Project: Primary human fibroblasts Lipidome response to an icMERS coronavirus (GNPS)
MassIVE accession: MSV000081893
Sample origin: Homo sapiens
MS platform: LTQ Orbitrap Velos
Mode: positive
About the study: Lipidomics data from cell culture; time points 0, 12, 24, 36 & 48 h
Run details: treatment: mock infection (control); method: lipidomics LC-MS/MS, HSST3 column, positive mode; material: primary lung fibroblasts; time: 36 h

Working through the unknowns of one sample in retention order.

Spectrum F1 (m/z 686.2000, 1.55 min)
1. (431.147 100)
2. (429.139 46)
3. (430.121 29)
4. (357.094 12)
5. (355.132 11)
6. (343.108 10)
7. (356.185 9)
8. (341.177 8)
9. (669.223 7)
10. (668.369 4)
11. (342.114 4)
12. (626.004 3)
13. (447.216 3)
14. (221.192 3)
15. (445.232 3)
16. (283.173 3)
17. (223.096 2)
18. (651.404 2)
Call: Likely siloxane background ion. A better scan would help confirm this.

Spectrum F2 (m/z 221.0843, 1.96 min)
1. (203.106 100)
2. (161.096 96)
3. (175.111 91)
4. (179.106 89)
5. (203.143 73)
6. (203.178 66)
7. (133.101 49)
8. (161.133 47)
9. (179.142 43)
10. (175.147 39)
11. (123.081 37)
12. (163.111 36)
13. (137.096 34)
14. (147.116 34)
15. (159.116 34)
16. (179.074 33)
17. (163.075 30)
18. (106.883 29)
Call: Losses from the precursor: C2H2O to 179.074. Small ions: 133.101 C10H13+. No formula scored well. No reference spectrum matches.

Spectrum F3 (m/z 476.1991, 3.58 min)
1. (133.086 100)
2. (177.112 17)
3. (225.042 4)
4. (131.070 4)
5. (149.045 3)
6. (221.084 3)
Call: Likely siloxane background ion.

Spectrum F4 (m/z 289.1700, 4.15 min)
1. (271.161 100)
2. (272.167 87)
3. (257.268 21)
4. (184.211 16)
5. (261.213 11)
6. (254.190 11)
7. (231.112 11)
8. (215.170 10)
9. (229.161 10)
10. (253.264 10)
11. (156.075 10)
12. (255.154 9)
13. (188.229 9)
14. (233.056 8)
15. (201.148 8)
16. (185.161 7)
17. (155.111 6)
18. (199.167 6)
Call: Losses from the precursor: H2O to 271.161, C2H2O3 to 215.170. No formula scored well. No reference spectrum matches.

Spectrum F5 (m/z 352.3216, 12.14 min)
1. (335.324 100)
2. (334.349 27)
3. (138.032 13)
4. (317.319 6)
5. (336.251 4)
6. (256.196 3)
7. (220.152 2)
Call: Ion formula probably C22H42NO2+. A better scan would help confirm this. Much of the strong signal is not assigned to this ion.

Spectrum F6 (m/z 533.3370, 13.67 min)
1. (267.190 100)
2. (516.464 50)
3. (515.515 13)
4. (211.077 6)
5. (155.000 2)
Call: Ion formula probably C24H55O8P2+. A better scan would help confirm this. Much of the strong signal is not assigned to this ion.

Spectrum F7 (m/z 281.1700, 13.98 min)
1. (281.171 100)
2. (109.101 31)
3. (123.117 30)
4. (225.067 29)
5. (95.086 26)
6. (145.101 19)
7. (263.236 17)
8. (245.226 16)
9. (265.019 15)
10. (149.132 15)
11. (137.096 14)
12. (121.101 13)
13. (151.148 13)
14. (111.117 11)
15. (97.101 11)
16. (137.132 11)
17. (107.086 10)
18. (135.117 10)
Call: Small ions: 151.148 C11H19+, 149.132 C11H17+, 145.101 C11H13+, 137.132 C10H17+, 123.117 C9H15+, 121.101 C9H13+, 111.117 C8H15+, 109.101 C8H13+, 107.086 C8H11+, 97.101 C7H13+, 95.086 C7H11+. No formula scored well. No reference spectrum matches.

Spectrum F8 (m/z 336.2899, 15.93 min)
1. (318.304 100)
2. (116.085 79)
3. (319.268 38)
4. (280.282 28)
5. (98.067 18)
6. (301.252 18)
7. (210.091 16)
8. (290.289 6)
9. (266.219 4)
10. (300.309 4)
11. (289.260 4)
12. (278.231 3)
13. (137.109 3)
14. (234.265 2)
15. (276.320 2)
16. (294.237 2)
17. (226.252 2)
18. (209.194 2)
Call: Ion formula probably C21H38NO2+.
